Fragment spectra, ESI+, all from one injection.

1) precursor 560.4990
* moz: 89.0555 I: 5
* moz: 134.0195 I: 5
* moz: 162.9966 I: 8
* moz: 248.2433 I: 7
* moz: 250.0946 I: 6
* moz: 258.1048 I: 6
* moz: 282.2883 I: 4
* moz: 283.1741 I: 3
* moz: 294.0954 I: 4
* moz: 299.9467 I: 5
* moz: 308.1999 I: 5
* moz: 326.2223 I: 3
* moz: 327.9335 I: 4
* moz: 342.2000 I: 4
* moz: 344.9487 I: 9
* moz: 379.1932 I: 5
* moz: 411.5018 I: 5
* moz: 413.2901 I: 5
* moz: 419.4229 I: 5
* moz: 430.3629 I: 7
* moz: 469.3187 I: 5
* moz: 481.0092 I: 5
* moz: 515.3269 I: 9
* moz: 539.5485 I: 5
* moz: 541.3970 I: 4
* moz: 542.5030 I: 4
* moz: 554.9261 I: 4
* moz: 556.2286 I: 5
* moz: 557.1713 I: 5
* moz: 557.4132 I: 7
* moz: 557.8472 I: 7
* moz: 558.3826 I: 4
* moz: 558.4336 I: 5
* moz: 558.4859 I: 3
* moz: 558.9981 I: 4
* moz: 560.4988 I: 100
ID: Composition C34H67NNaO3+; not identified further. This ion alone may not settle the call. Eluted at 758 s.

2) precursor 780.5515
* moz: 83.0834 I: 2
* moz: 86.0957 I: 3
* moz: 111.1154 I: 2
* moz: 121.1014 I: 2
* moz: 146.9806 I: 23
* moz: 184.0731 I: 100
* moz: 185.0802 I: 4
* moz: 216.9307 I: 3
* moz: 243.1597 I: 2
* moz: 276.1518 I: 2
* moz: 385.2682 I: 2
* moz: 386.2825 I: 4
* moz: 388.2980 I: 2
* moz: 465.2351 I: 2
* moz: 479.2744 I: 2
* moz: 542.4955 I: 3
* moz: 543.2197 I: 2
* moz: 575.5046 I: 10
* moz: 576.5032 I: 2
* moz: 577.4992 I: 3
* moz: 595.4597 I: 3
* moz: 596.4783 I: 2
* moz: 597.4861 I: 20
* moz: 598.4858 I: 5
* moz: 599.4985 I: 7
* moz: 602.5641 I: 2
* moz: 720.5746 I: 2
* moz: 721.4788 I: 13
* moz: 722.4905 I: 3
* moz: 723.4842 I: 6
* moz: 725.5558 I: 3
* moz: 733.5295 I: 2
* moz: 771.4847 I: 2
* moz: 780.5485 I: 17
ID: Tentative composition C42H80NNaO8P+. Likely class: Glycerophospholipids. Eluted at 789 s.
Annotated peaks: 146.9806 C2H5NaO4P+ | 575.5046 C37H67O4+ | 599.4985 C37H68NaO4+ (C5H12NO4P lost) | 721.4788 C39H71NaO8P+ (C3H9N lost) | 780.5485 precursor

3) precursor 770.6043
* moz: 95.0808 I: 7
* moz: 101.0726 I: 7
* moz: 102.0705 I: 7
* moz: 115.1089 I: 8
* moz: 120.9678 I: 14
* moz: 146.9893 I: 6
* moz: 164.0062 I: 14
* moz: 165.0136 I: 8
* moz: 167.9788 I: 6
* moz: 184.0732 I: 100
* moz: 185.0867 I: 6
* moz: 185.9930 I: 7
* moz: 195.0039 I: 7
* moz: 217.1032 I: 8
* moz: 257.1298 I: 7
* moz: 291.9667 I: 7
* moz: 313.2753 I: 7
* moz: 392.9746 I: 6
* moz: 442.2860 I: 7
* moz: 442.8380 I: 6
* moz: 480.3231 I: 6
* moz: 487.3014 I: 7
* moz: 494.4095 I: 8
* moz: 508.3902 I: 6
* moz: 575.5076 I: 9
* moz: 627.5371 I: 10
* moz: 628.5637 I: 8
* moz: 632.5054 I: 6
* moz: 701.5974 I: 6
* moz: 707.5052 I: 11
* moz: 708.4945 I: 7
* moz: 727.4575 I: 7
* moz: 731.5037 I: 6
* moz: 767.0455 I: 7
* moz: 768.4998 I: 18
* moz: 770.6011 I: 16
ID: Likely the lipid PC O-36:3 (C44H85NO7P, [M]+). Eluted at 748 s.
Annotated peaks: 120.9678 C2H2O4P+ | 195.0039 C5H8O6P+ | 257.1298 C13H22O3P+ | 508.3902 C30H55NO3P+ | 627.5371 C41H71O4+ (C3H14NO3P lost) | 628.5637 C41H74NO3+ (C3H11O4P lost) | 770.6011 precursor

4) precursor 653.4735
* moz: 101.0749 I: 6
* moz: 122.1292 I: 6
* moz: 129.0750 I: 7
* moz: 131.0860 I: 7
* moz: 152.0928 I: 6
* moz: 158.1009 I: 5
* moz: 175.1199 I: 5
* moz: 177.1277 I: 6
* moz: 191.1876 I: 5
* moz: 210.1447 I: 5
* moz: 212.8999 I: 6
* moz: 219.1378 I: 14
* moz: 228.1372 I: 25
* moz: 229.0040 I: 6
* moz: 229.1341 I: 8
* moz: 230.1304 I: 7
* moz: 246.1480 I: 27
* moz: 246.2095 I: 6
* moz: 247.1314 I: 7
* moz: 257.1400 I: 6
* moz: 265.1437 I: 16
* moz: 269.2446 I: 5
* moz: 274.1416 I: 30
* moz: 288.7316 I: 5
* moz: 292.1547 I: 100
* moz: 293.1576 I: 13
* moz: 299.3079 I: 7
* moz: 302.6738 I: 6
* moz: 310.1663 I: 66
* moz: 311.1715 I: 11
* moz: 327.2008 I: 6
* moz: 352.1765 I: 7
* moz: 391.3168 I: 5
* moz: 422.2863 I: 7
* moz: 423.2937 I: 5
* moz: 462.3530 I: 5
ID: Tentative composition C36H65N2O8+. Eluted at 590 s.
Annotated peaks: 131.0860 C10H11+ | 177.1277 C12H17O+ | 219.1378 C14H19O2+ | 228.1372 C15H18NO+ | 229.1341 C14H17N2O+ | 246.1480 C15H20NO2+ | 247.1314 C15H19O3+ | 265.1437 C15H21O4+ | 292.1547 C16H22NO4+ | 327.2008 C14H31O8+ | 352.1765 C18H26NO6+ | 391.3168 C20H43N2O5+ | 423.2937 C21H43O8+

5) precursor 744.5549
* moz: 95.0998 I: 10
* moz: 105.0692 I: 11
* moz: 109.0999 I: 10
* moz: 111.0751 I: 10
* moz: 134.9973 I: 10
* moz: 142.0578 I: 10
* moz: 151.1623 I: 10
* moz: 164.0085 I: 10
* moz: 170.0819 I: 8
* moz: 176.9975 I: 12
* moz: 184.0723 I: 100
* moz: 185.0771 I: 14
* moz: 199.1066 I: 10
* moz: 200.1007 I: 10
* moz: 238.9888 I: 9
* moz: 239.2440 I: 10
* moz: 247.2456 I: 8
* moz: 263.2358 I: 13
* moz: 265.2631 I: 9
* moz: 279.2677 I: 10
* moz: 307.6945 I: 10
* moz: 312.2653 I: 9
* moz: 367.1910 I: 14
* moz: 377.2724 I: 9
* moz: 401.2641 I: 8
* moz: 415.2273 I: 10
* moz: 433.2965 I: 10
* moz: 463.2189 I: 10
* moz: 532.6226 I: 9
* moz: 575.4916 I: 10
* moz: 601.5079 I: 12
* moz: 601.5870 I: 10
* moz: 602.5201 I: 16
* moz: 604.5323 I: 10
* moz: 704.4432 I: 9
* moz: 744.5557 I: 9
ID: Tentative composition C41H79NO8P+. Eluted at 474 s.
Annotated peaks: 105.0692 C8H9+ | 170.0819 C8H12NO3+ | 263.2358 C18H31O+ | 279.2677 C19H35O+ | 367.1910 C23H27O4+ | 401.2641 C18H42O7P+ | 744.5557 precursor

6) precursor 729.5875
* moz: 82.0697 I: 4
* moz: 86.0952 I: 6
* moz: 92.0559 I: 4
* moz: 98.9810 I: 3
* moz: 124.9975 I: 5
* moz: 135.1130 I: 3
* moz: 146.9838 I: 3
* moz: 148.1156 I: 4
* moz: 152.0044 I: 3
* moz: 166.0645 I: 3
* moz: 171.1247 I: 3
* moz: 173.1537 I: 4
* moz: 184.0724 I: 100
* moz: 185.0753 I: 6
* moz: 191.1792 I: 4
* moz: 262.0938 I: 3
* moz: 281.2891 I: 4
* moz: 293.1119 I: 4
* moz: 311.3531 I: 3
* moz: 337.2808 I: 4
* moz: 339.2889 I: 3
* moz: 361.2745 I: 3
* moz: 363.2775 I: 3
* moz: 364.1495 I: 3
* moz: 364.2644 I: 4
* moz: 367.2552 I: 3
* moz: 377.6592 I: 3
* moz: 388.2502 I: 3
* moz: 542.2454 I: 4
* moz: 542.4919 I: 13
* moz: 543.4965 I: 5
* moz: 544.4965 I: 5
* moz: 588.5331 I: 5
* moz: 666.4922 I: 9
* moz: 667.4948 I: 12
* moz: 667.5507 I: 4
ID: Likely the lipid SM 36:2;O2 (C41H81N2O6P, [M+H]+). Eluted at 484 s.
Annotated peaks: 124.9975 C4HN2O3+ | 173.1537 C10H21O2+ | 364.2644 C25H34NO+ | 588.5331 C38H70NO3+ (C3H12NO3P lost)

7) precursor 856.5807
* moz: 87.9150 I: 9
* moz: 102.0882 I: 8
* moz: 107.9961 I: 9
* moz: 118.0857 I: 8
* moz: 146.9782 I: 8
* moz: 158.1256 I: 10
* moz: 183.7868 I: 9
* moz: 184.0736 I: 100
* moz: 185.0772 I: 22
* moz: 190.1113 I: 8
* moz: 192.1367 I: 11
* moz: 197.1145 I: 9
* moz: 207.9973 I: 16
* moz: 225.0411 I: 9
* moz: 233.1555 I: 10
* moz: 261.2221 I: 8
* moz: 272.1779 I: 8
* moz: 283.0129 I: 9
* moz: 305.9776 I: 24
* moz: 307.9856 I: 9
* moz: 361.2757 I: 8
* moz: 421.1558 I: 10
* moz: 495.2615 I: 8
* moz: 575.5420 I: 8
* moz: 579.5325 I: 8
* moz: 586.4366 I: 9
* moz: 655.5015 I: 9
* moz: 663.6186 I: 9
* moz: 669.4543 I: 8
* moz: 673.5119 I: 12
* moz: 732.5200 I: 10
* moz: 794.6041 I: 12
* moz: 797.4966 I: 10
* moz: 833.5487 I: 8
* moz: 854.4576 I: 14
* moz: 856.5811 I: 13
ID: Ion C50H83NO8P+, likely [M+H]+ of C50H82NO8P; structure open. Likely class: Glycerophospholipids. Eluted at 560 s.
Annotated peaks: 118.0857 C5H12NO2+ | 261.2221 C18H29O+ | 579.5325 C37H71O4+ | 586.4366 C36H61NO3P+ | 856.5811 precursor

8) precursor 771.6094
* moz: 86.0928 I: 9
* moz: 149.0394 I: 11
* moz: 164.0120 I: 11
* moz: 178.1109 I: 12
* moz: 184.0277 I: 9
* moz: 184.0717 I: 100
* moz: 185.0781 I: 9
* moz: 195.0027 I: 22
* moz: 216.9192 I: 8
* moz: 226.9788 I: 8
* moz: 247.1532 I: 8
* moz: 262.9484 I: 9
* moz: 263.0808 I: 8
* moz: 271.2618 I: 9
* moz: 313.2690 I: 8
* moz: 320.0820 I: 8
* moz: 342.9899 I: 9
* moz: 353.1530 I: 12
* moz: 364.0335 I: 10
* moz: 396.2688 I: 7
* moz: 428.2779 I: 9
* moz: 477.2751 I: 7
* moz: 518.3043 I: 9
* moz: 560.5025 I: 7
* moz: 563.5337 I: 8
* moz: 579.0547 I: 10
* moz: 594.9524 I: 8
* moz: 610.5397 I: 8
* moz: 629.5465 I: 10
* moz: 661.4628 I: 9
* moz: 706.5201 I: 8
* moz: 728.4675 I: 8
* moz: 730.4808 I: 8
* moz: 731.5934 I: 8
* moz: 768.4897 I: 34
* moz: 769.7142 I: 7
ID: A weak lead: PC O-36:3, C44H84NO7P, [M+H]+. What was isolated is the M+1 isotope of that ion. Eluted at 752 s.

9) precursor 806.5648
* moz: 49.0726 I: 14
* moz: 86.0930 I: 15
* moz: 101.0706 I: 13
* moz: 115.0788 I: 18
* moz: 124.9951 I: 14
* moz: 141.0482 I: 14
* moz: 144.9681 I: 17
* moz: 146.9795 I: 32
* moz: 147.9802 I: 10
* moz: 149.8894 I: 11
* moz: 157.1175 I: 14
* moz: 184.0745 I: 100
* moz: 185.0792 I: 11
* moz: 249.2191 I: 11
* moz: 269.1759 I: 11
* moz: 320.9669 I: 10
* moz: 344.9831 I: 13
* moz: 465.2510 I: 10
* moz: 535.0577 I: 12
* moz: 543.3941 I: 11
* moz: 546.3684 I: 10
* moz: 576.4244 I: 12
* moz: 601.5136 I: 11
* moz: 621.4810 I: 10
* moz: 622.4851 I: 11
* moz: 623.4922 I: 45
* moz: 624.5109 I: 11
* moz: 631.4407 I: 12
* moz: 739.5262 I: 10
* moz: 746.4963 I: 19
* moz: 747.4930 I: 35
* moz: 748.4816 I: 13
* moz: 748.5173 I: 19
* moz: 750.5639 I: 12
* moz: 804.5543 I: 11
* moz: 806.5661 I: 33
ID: Tentative composition C44H82NNaO8P+. This ion alone may not settle the call. Eluted at 731 s.

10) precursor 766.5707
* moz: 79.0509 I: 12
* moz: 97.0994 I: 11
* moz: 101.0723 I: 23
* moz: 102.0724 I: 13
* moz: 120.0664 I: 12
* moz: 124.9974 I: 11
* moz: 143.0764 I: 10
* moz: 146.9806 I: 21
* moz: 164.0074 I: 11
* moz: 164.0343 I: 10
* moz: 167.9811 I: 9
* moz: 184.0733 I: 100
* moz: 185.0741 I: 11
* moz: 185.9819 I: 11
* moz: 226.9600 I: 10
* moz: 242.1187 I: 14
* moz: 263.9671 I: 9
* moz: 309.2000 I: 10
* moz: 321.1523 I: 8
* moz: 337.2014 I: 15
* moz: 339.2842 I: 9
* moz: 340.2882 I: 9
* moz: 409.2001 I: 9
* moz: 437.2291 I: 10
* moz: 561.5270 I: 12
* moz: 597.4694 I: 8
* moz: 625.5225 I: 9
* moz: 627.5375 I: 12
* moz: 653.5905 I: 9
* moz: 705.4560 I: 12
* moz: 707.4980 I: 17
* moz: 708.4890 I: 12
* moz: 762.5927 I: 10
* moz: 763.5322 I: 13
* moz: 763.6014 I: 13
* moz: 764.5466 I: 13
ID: Tentative composition C44H81NO7P+. Eluted at 697 s.

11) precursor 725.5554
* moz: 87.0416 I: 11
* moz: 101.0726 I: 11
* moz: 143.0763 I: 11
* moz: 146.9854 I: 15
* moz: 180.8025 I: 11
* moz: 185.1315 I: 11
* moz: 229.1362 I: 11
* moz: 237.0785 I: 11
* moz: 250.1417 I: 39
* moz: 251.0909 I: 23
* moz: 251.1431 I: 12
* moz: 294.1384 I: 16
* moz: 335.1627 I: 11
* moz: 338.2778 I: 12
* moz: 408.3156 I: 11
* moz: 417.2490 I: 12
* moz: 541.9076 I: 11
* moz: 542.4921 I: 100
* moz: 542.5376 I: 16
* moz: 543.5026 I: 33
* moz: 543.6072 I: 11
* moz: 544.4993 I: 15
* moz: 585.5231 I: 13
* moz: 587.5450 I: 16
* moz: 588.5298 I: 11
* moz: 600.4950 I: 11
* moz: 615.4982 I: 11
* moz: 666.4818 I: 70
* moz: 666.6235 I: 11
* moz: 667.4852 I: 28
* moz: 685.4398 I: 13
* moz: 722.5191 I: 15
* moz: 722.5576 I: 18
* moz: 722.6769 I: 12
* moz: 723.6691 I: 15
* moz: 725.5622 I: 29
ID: A weak lead: SM 34:1;O2, C39H79N2O6P, [M+Na]+. Eluted at 674 s.
Annotated peaks: 185.1315 C14H17+ | 250.1417 C12H21NNaO3+ | 588.5298 C36H71NNaO3+ (C3H8NO3P lost) | 666.4818 C36H70NNaO6P+ (C3H9N lost) | 725.5622 precursor

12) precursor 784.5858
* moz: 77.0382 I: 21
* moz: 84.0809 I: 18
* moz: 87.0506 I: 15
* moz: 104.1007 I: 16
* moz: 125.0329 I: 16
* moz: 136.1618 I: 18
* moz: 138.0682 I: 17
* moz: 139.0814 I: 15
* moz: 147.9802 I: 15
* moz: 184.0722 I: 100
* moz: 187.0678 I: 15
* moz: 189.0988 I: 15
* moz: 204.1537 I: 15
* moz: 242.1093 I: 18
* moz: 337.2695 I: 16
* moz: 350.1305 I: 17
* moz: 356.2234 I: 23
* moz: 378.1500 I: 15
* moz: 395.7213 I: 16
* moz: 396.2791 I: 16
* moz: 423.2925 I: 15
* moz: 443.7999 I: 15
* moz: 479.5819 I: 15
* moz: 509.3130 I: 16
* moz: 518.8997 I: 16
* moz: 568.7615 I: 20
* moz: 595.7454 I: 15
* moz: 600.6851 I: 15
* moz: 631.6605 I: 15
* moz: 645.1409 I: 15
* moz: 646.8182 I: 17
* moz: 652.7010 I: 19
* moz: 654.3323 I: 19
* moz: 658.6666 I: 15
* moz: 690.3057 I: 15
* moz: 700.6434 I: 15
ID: Tentative composition C44H83NO8P+. Eluted at 811 s.

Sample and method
Organism: Homo sapiens
Instrument: maXis
Method: maXis
Material: sputum
Clinical group: non-cystic fibrosis
Time: day -65
Project: Rapid Response non-CF1
